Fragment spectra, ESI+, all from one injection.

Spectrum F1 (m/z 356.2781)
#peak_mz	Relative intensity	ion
62.060	720	C2H8NO+
67.054	80	C5H7+
69.070	62	C5H9+
81.070	175	C6H9+
83.085	50	C6H11+
93.070	102	C7H9+
95.085	196	C7H11+
105.070	51	C8H9+
107.085	93	C8H11+
109.101	79	C8H13+
119.085	52	C9H11+
121.101	96
133.101	55	C10H13+
135.116	57	C10H15+
145.101	48	C11H13+
147.117	55	C11H15+
149.132	53	C11H17+
159.117	54	C12H15+
163.073	43
165.088	86
173.096	199	C12H13O+
174.099	50
187.148	60	C14H19+
238.180	999	C14H24NO2+
239.163	44	C14H23O3+
239.183	95
253.998	113
256.190	75	C14H26NO3+
272.008	59
320.257	237	C20H34NO2+
328.070	123
338.268	120	C20H36NO3+
Interpretation: Likely formula C20H37NO4 ([M+H]+, ion C20H38NO4+). Estimated probability 0.91. Elutes at 5.0 min.

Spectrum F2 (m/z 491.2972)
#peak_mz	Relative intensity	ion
59.049	158	C3H7O+
71.049	146	C4H7O+
81.070	184	C6H9+
83.085	156	C6H11+
93.070	161	C7H9+
95.085	184	C7H11+
99.080	999	C6H11O+
107.085	171	C8H11+
109.101	198	C8H13+
119.085	148	C9H11+
121.101	190
123.117	145	C9H15+
125.096	241	C8H13O+
127.075	188	C7H11O2+
127.111	333	C8H15O+
133.101	140	C10H13+
135.117	105	C10H15+
139.111	134	C9H15O+
143.106	114	C8H15O2+
145.101	139	C11H13+
147.116	157	C11H15+
155.106	163	C9H15O2+
159.116	124	C12H15+
161.096	133	C11H13O+
161.132	107	C12H17+
163.111	91	C11H15O+
173.132	88	C13H17+
175.148	155	C13H19+
187.075	122	C12H11O2+
189.090	328	C12H13O2+
191.106	213	C12H15O2+
271.169	210	C18H23O2+
329.210	181	C21H29O3+
347.220	895	C21H31O4+
348.224	113
365.232	104	C21H33O5+
Interpretation: Ion formula probably C28H43O7+. Estimated probability 0.78. Elutes at 4.8 min.

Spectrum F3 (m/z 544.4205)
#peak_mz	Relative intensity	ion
71.049	287	C4H7O+
81.070	97	C6H9+
93.070	114	C7H9+
95.085	123	C7H11+
97.065	73	C6H9O+
99.080	75	C6H11O+
105.070	80	C8H9+
107.085	158	C8H11+
109.101	203	C8H13+
119.085	105	C9H11+
121.101	141
125.096	310	C8H13O+
127.075	101	C7H11O2+
127.111	999	C8H15O+
133.101	117	C10H13+
135.117	97	C10H15+
143.106	155	C8H15O2+
145.101	140	C11H13+
147.116	148	C11H15+
155.106	842	C9H15O2+
159.116	129	C12H15+
161.132	91	C12H17+
163.111	101	C11H15O+
165.127	73	C11H17O+
181.122	91	C11H17O2+
183.137	79	C11H19O2+
199.132	77	C11H19O3+
199.148	112	C15H19+
209.153	103	C13H21O2+
213.163	74	C16H21+
231.174	75	C16H23O+
249.184	138	C16H25O2+
437.340	80
455.350	149	C30H47O3+
471.346	82
473.361	195	C30H49O4+
Interpretation: Ion formula probably C30H58NO7+. This ion alone may not settle the call. Estimated probability 0.61. Elutes at 5.0 min.

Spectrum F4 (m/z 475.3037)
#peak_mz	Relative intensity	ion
69.070	215	C5H9+
71.049	410	C4H7O+
71.085	154	C5H11+
81.070	441	C6H9+
83.085	228	C6H11+
85.065	167	C5H9O+
93.070	239	C7H9+
95.085	430	C7H11+
97.065	192	C6H9O+
99.080	394	C6H11O+
105.070	176	C8H9+
107.085	469	C8H11+
109.101	473	C8H13+
111.080	153	C7H11O+
119.085	220	C9H11+
121.101	373
123.116	336	C9H15+
125.096	442	C8H13O+
127.111	999	C8H15O+
128.115	289
133.101	255	C10H13+
135.116	262	C10H15+
137.132	245	C10H17+
139.111	179	C9H15O+
143.106	355	C8H15O2+
145.101	229	C11H13+
147.116	255	C11H15+
155.106	506	C9H15O2+
156.110	182
159.116	214	C12H15+
189.090	162	C12H13O2+
378.051	190
392.073	180
434.117	491
439.283	207	C28H39O4+
457.293	244	C28H41O5+
Interpretation: Ion formula probably C28H43O6+. Estimated probability 0.86. Elutes at 4.9 min.

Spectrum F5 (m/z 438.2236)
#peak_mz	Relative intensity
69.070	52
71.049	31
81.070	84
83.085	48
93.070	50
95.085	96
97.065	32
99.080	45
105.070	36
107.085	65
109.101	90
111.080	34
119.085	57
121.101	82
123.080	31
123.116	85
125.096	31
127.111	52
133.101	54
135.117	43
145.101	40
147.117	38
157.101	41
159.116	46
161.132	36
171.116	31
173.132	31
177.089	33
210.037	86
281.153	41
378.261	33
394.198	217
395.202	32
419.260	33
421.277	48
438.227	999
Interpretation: Fragments with one fitting formula: 173.132 C13H17+, 171.116 C13H15+, 161.132 C12H17+, 159.116 C12H15+, 157.101 C12H13+, 147.117 C11H15+, 145.101 C11H13+, 135.117 C10H15+, 133.101 C10H13+, 127.111 C8H15O+, 125.096 C8H13O+, 123.116 C9H15+, 123.080 C8H11O+, 119.085 C9H11+, 111.080 C7H11O+, 109.101 C8H13+, 107.085 C8H11+, 105.070 C8H9+, 99.080 C6H11O+, 97.065 C6H9O+, 95.085 C7H11+, 93.070 C7H9+, 83.085 C6H11+, 81.070 C6H9+, 71.049 C4H7O+, 69.070 C5H9+. Candidate ion formulas, none certain: C19H37NO8P+, score 0.25; C24H33NNaO5+, score 0.08. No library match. Elutes at 4.9 min.

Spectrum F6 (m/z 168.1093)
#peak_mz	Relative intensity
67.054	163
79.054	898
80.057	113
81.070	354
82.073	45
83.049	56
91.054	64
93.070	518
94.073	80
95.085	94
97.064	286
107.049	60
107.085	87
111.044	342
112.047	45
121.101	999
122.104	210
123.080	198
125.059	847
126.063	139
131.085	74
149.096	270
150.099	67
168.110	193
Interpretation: Composition C10H15O2+; not identified further. The selected precursor is its M+1 isotope peak. Estimated probability 0.98. Elutes at 5.0 min.

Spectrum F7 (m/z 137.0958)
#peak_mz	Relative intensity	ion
53.039	53	C4H5+
55.018	22	C3H3O+
55.054	16	C4H7+
67.054	106	C5H7+
69.033	12	C4H5O+
79.054	25	C6H7+
81.033	24	C5H5O+
81.070	54	C6H9+
91.054	111	C7H7+
93.070	107	C7H9+
95.049	82	C6H7O+
95.085	44	C7H11+
109.028	246
109.065	48	C7H9O+
109.101	45	C8H13+
110.031	14
119.085	37	C9H11+
120.044	21
127.039	200
128.042	13
137.096	999	C9H13O+ precursor
Interpretation: Composition C9H13O+; not identified further. Estimated probability 0.96. Elutes at 5.0 min.

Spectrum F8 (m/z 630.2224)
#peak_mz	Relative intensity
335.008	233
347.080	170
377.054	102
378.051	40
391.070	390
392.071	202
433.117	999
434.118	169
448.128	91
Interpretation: Candidate ion formulas, none certain: C32H37N3NaO7S+, score 0.09. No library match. Elutes at 4.9 min.

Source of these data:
Source: Alternaria
MS platform: Q Exactive
Sample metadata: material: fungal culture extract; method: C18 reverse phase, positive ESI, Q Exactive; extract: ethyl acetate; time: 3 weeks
Study: Chemical and Genetic Fungal Diversity
Keywords: LCMS, ALTERNARIA
